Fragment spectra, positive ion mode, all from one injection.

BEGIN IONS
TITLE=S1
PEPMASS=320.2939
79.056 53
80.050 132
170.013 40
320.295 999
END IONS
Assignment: The ion is C21H38NO+. This scan alone may not settle the call. Observed at 317 s.

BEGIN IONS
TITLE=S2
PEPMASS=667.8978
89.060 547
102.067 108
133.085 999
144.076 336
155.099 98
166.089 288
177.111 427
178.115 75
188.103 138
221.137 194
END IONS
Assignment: Low-mass fragments fit 144.076 C5H10N3O2+, 133.085 C6H13O3+, 89.060 C4H9O2+. Observed at 253 s.

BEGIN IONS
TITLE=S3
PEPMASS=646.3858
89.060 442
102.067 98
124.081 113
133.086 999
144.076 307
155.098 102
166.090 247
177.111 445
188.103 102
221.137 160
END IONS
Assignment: Low-mass fragments fit 144.076 C5H10N3O2+, 133.086 C6H13O3+, 89.060 C4H9O2+. Observed at 252 s.

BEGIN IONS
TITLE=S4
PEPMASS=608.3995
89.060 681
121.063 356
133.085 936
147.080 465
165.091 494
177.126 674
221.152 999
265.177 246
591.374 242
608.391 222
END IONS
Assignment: [M+NH4]+ of C30H54O11; a weak lead is CCCCc1ccc(OCCOCCOCCOCCOCCOCCOCCOCCOCCOCCO)cc1 or something close to it. Class: Benzene and substituted derivatives. This scan alone may not settle the call. Observed at 335 s.
Fragment ions: 89.060: C4H9O2+ | 133.085: C6H13O3+ | 147.080: C10H11O+ | 165.091: C10H13O2+ | 177.126: C12H17O+ | 221.152: C14H21O2+ | 591.374: C30H55O11+ loss of NH3 | 608.391: precursor
Chance of each structure for C30H54O11 [M+NH4]+: 0.22 CCCCc1ccc(OCCOCCOCCOCCOCCOCCOCCOCCOCCOCCO)cc1 | 0.08 CC(C)(C)c1ccc(OCCOCCOCCOCCOCCOCCOCCOCCOCCOCCO)cc1 (in silico) | 0.70 not listed

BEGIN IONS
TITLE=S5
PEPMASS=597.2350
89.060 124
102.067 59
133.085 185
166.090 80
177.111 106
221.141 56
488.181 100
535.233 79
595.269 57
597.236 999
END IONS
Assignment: [M+Na]+ of C33H35FN2O6, probably para-Hydroxyatorvastatin, CC(C)c1c(C(=O)Nc2ccc(O)cc2)c(-c2ccccc2)c(-c2ccc(F)cc2)n1CCC(O)CC(O)CC(=O)O. Class: Pyrroles. Another ion of the same compound would help confirm this. Observed at 300 s.
Fragment ions: 166.090: C9H11FN2+• | 597.236: precursor

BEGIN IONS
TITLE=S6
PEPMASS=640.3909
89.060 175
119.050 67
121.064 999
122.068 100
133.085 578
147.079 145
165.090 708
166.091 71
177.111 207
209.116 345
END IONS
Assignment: [M+NH4]+ of C30H54O13, probably OCCOCCOCCOCCOCCOCCOCCOCCOCCOCCOCCOCCOc1ccccc1. Class: Phenol ethers. Observed at 276 s.
Fragment ions: 89.060: C4H9O2+ (piece *CCOCCO) | 119.050: C8H7O+ | 121.064: C8H9O+ (piece *CCOc1ccccc1) | 133.085: C6H13O3+ (piece *CCOCCOCCO) | 147.079: C10H11O+ | 165.090: C10H13O2+ (piece *CCOCCOc1ccccc1) | 177.111: C8H17O4+ (piece *CCOCCOCCOCCO) | 209.116: C12H17O3+ (piece *CCOCCOCCOc1ccccc1)
Chance of each structure for C30H54O13 [M+NH4]+: 0.73 OCCOCCOCCOCCOCCOCCOCCOCCOCCOCCOCCOCCOc1ccccc1 | 0.27 not listed

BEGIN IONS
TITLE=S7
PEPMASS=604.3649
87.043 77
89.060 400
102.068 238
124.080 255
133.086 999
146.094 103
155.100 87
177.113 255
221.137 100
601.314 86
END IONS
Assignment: Low-mass fragments fit 133.086 C6H13O3+, 89.060 C4H9O2+. Observed at 250 s.

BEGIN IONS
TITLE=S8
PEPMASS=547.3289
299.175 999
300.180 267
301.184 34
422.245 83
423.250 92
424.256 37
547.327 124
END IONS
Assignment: Ion C32H43N4O4+, likely [M+H]+ of C32H42N4O4; structure open. Observed at 271 s.
Fragment ions: 299.175: C18H23N2O2+ | 422.245: C30H32NO+ | 547.327: precursor

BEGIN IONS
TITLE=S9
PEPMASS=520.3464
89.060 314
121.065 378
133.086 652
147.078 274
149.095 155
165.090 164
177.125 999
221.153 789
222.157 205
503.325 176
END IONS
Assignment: Ion C26H50NO9+, likely [M+NH4]+ of C26H46O9; structure open. This scan alone may not settle the call. Observed at 333 s.
Fragment ions: 89.060: C4H9O2+ | 121.065: C8H9O+ | 133.086: C6H13O3+ | 149.095: C10H13O+ | 165.090: C10H13O2+ | 221.153: C14H21O2+
Chance of each structure for C26H46O9 [M+NH4]+: 0.10 CC(C)(C)c1ccc(OCCOCCOCCOCCOCCOCCOCCOCCO)cc1 (in silico) | 0.90 not listed

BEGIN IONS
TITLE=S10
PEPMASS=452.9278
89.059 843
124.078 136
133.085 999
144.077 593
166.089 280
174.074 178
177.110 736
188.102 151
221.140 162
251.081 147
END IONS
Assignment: Low-mass fragments fit 133.085 C6H13O3+, 89.059 C4H9O2+. Observed at 253 s.

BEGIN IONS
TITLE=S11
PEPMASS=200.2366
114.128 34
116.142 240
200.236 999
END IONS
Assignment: The ion is C13H30N+. Class: Organonitrogen compounds. Observed at 277 s.
Fragment ions: 114.128: C7H16N+ loss of C6H14 | 116.142: C7H18N+ loss of C6H12 | 200.236: precursor

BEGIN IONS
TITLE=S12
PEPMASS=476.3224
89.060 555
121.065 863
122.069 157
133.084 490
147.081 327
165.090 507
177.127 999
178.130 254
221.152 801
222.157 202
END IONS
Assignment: Ion C24H46NO8+, likely [M+NH4]+ of C24H42O8; structure open. This scan alone may not settle the call. Observed at 331 s.
Fragment ions: 89.060: C4H9O2+ | 121.065: C8H9O+ | 165.090: C10H13O2+ | 177.127: C12H17O+ | 221.152: C14H21O2+

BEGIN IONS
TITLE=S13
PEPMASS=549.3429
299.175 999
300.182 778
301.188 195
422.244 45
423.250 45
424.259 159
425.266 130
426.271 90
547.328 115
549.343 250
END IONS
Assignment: Ion C32H45N4O4+, likely [M+H]+ of C32H44N4O4; structure open. Class: Tetrapyrroles and derivatives. This scan alone may not settle the call. Observed at 274 s.
Fragment ions: 299.175: C18H23N2O2+ | 300.182: C18H24N2O2+• | 549.343: precursor

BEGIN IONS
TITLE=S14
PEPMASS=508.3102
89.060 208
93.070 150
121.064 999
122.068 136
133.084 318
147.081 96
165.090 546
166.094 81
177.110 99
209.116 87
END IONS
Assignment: [M+NH4]+ of C24H42O10, probably OCCOCCOCCOCCOCCOCCOCCOCCOCCOc1ccccc1. Class: Phenol ethers. Observed at 266 s.
Fragment ions: 89.060: C4H9O2+ (piece *CCOCCO) | 93.070: C7H9+ | 121.064: C8H9O+ (piece *CCOc1ccccc1) | 165.090: C10H13O2+ (piece *CCOCCOc1ccccc1) | 209.116: C12H17O3+ (piece *CCOCCOCCOc1ccccc1)
Chance of each structure for C24H42O10 [M+NH4]+: 0.75 OCCOCCOCCOCCOCCOCCOCCOCCOCCOc1ccccc1 | 0.25 not listed

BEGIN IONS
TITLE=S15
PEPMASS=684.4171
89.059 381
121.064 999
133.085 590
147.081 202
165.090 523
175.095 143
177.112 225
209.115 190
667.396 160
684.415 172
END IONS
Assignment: [M+NH4]+ of C32H58O14; best candidate, uncertain: OCCOCCOCCOCCOCCOCCOCCOCCOCCOCCOCCOCCOCCOc1ccccc1. Class: Phenol ethers. Observed at 279 s.
Fragment ions: 89.059: C4H9O2+ | 121.064: C8H9O+ | 133.085: C6H13O3+ | 147.081: C10H11O+ | 165.090: C10H13O2+ | 177.112: C8H17O4+ | 684.415: precursor
Chance of each structure for C32H58O14 [M+NH4]+: 0.58 OCCOCCOCCOCCOCCOCCOCCOCCOCCOCCOCCOCCOCCOc1ccccc1 | 0.42 not listed

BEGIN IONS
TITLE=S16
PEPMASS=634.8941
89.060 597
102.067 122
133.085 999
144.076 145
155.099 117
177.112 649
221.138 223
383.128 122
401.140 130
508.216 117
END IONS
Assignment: Low-mass fragments fit 144.076 C5H10N3O2+, 133.085 C6H13O3+, 89.060 C4H9O2+. Observed at 251 s.

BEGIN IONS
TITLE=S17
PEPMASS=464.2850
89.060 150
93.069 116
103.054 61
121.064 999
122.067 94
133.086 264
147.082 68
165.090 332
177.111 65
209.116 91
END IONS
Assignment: [M+NH4]+ of C22H38O9; best candidate, uncertain: OCCOCCOCCOCCOCCOCCOCCOCCOc1ccccc1. Observed at 262 s.
Fragment ions: 89.060: C4H9O2+ | 93.069: C7H9+ | 103.054: C8H7+ | 121.064: C8H9O+ | 133.086: C6H13O3+ | 165.090: C10H13O2+ | 177.111: C8H17O4+ | 209.116: C12H17O3+
Chance of each structure for C22H38O9 [M+NH4]+: 0.66 OCCOCCOCCOCCOCCOCCOCCOCCOc1ccccc1 | 0.34 not listed

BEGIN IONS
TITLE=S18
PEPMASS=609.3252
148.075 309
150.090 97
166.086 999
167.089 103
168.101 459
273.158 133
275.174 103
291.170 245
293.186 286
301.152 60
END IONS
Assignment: Ion C33H45N4O7+, likely [M+H]+ of C33H44N4O7; structure open. Class: Tetrapyrroles and derivatives. Observed at 286 s.
Fragment ions: 148.075: C9H10NO+ | 150.090: C9H12NO+ | 166.086: C9H12NO2+ | 168.101: C9H14NO2+ | 273.158: C16H21N2O2+ | 275.174: C16H23N2O2+ | 291.170: C16H23N2O3+ | 293.186: C16H25N2O3+
Chance of each structure for C33H44N4O7 [M+H]+: 0.10 CCC1=C(C)C(Cc2[nH]c(Cc3[nH]c(CC4NC(=O)C(C)=C4CCO)c(C)c3CCC(=O)O)c(CCC(=O)O)c2C)NC1=O | 0.90 not listed

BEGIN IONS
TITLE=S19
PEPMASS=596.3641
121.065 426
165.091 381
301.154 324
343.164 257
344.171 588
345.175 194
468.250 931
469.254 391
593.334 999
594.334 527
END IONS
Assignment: The ion is C28H54NO12+. This scan alone may not settle the call. Some main peaks are unassigned, so the spectrum may be mixed. Observed at 274 s.

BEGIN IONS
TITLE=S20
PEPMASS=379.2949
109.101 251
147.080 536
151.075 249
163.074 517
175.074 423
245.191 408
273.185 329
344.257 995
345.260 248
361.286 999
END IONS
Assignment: Tentative composition C22H39N2O3+. Observed at 287 s.
Fragment ions: 109.101: C8H13+ | 147.080: C10H11O+ | 151.075: C9H11O2+ | 163.074: C10H11O2+ | 175.074: C11H11O2+ | 344.257: C22H34NO2+ loss of H2O + NH3

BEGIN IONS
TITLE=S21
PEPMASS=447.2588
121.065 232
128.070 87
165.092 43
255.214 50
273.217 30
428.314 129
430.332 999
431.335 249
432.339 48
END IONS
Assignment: The ion is C22H39O9+. Another ion of the same compound would help confirm this. Some main peaks are unassigned, so the spectrum may be mixed. Observed at 263 s.

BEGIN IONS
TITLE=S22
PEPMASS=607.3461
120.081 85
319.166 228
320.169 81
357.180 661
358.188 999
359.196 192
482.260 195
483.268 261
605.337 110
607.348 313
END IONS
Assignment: Tentative composition C34H47N4O6+. Observed at 266 s.
Fragment ions: 120.081: C8H10N+ | 319.166: C20H21N3O+• | 357.180: C20H25N2O4+ | 358.188: C20H26N2O4+• | 359.196: C20H27N2O4+ | 607.348: precursor
Chance of each structure for C34H46N4O6 [M+H]+: 0.14 CCC1=C(C)C(Cc2[nH]c(C=C3N=C(CC4NC(=O)C(C)C4CC)C(C)=C3CCC(=O)O)c(CCC(=O)OC)c2C)NC1=O (in silico) | 0.03 CCC1=C(C)C(Cc2[nH]c(C=C3N=C(CC4NC(=O)C(C)C4CC)C(C)=C3CCC(=O)OC)c(CCC(=O)O)c2C)NC1=O (in silico) | 0.83 not listed

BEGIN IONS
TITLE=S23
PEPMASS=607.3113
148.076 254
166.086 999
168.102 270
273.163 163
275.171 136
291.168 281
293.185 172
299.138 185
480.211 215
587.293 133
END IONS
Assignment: Ion C33H43N4O7+, likely [M+H]+ of C33H42N4O7; structure open. Class: Tetrapyrroles and derivatives. This scan alone may not settle the call. Observed at 284 s.
Fragment ions: 166.086: C9H12NO2+ | 168.102: C9H14NO2+ | 273.163: C21H21+ | 275.171: C11H23N4O4+ | 291.168: C16H23N2O3+ | 293.185: C16H25N2O3+ | 299.138: C17H19N2O3+ | 480.211: C26H30N3O6+

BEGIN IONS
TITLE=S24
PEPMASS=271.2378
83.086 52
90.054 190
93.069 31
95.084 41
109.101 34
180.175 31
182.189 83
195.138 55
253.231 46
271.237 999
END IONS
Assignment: Tentative composition C15H31N2O2+. Observed at 297 s.
Fragment ions: 83.086: C6H11+ | 90.054: C3H8NO2+ | 93.069: C7H9+ | 95.084: C7H11+ | 109.101: C8H13+ | 180.175: C12H22N+ loss of C3H9NO2 | 182.189: C12H24N+ loss of C3H7NO2 | 271.237: precursor

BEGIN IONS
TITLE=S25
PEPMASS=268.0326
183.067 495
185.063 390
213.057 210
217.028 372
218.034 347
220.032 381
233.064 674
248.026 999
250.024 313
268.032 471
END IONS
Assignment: Tentative composition C13H9ClF2NO+. Observed at 336 s.
Fragment ions: 183.067: C12H9NO+• | 185.063: C12H8FN+• | 217.028: C12H8ClNO+• | 220.032: C12H8ClFN+ loss of CHFO | 233.064: C13H9F2NO+• | 248.026: C13H8ClFNO+ loss of HF | 268.032: precursor

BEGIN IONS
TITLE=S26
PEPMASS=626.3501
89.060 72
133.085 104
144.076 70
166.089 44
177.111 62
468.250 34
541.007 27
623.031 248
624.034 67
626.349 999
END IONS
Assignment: Tentative composition C32H52NO11+. This scan alone may not settle the call. Observed at 249 s.

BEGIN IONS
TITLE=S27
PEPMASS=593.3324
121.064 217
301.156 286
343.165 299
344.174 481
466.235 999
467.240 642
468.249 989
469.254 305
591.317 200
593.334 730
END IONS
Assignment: Ion C33H45N4O6+, likely [M+H]+ of C33H44N4O6; structure open. This scan alone may not settle the call. Observed at 275 s.
Fragment ions: 121.064: C8H9O+ | 301.156: C20H19N3+• | 343.165: C19H23N2O4+ | 344.174: C22H22N3O+ | 466.235: C31H32NO3+ | 467.240: C28H35O6+ | 468.249: C26H34N3O5+ | 593.334: precursor
Chance of each structure for C33H44N4O6 [M+H]+: 0.30 C=CC1=C(C)C(Cc2[nH]c(Cc3[nH]c(CC4NC(=O)C(C)C4CC)c(C)c3CCC(=O)O)c(CCC(=O)O)c2C)NC1=O | 0.04 CCC=C(C)C(Cc1[nH]c(C=C2N=C(CC3NC(=O)C(C)=C3CC)C(C)=C2CCC(=O)O)c(CCC(=O)O)c1C)NC=O | 0.66 not listed

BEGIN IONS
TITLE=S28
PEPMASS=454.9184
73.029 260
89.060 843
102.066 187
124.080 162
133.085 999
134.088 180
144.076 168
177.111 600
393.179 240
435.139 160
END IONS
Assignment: Low-mass fragments fit 144.076 C5H10N3O2+, 89.060 C4H9O2+, 73.029 C3H5O2+. Observed at 254 s.

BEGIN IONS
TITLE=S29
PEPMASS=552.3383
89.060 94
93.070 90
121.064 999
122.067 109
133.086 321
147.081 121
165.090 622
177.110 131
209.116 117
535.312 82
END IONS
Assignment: [M+NH4]+ of C26H46O11, probably OCCOCCOCCOCCOCCOCCOCCOCCOCCOCCOc1ccccc1. Class: Phenol ethers. Observed at 269 s.
Fragment ions: 89.060: C4H9O2+ (piece *CCOCCO) | 93.070: C7H9+ | 121.064: C8H9O+ (piece *CCOc1ccccc1) | 133.086: C6H13O3+ (piece *CCOCCOCCO) | 165.090: C10H13O2+ (piece *CCOCCOc1ccccc1) | 209.116: C12H17O3+ (piece *CCOCCOCCOc1ccccc1) | 535.312: C26H47O11+ loss of NH3
Chance of each structure for C26H46O11 [M+NH4]+: 0.72 OCCOCCOCCOCCOCCOCCOCCOCCOCCOCCOc1ccccc1 | 0.28 not listed

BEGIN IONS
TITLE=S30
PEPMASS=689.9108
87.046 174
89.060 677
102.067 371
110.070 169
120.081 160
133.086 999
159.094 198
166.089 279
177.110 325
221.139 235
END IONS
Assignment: Low-mass fragments fit 133.086 C6H13O3+, 120.081 C8H10N+, 89.060 C4H9O2+. Observed at 257 s.

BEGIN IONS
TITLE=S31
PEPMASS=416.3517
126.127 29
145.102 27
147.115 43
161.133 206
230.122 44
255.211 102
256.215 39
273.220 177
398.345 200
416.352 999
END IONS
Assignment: [M+H]+ of C27H45NO2, probably Tomatidine, CC1CCC2(NC1)OC1CC3C4CCC5CC(O)CCC5(C)C4CCC3(C)C1C2C. Class: Steroids and steroid derivatives. This scan alone may not settle the call. Observed at 303 s.
Fragment ions: 126.127: C8H16N+ | 145.102: C11H13+ | 161.133: C12H17+ | 255.211: C19H27+ | 273.220: C19H29O+ | 416.352: precursor
Chance of each structure for C27H45NO2 [M+H]+: 0.84 Tomatidine, CC1CCC2(NC1)OC1CC3C4CCC5CC(O)CCC5(C)C4CCC3(C)C1C2C | 0.16 not listed

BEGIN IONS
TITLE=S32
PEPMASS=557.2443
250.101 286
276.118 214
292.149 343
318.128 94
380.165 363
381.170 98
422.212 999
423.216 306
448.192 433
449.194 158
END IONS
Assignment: [M+H]+ of C33H33FN2O5; a weak lead is O-Hydroxyatorvastatin lactone, CC(C)c1c(C(=O)Nc2ccccc2O)c(-c2ccccc2)c(-c2ccc(F)cc2)n1CCC1CC(O)CC(=O)O1 or something close to it. Class: Pyrroles. Observed at 316 s.
Fragment ions: 250.101: C17H13FN+ | 276.118: C19H15FN+ | 292.149: C20H19FN+ | 318.128: C21H17FNO+ | 448.192: C27H27FNO4+
Chance of each structure for C33H33FN2O5 [M+H]+: 0.15 O-Hydroxyatorvastatin lactone, CC(C)c1c(C(=O)Nc2ccccc2O)c(-c2ccccc2)c(-c2ccc(F)cc2)n1CCC1CC(O)CC(=O)O1 | 0.09 P-Hydroxyatorvastatin lactone, CC(C)c1c(C(=O)Nc2ccc(O)cc2)c(-c2ccccc2)c(-c2ccc(F)cc2)n1CCC1CC(O)CC(=O)O1 | 0.76 not listed

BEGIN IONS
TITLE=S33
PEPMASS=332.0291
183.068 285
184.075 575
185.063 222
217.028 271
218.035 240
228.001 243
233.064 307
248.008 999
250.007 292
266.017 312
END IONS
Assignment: Tentative formulas, best first: C12H15ClN3O2S2+, score 0.14. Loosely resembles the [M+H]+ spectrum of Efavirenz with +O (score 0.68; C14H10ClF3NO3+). Observed at 334 s.

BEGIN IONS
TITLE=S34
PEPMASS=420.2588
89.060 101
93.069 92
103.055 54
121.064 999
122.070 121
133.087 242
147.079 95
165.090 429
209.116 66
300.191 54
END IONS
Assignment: [M+NH4]+ of C20H34O8, probably OCCOCCOCCOCCOCCOCCOCCOc1ccccc1. Class: Phenol ethers. Observed at 258 s.
Fragment ions: 89.060: C4H9O2+ (piece *CCOCCO) | 93.069: C7H9+ | 103.055: C8H7+ | 121.064: C8H9O+ (piece *CCOc1ccccc1) | 147.079: C10H11O+ | 165.090: C10H13O2+ (piece *CCOCCOc1ccccc1) | 209.116: C12H17O3+ (piece *CCOCCOCCOc1ccccc1)
Chance of each structure for C20H34O8 [M+NH4]+: 0.76 OCCOCCOCCOCCOCCOCCOCCOc1ccccc1 | 0.24 not listed

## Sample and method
Sample origin: Homo sapiens
Acquired on: maXis
Preparation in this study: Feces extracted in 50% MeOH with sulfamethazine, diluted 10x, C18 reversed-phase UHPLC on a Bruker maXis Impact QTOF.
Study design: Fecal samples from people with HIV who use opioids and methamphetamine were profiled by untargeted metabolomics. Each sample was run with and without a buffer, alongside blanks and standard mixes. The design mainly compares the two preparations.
Extract: 50% methanol
Material: feces
Clinical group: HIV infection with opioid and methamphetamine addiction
Method: C18 RP-UHPLC, Bruker maXis Impact
Treatment: with buffer
Project: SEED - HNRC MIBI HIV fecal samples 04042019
Keywords: CMI, SEED, HIV, fecal, Human
MassIVE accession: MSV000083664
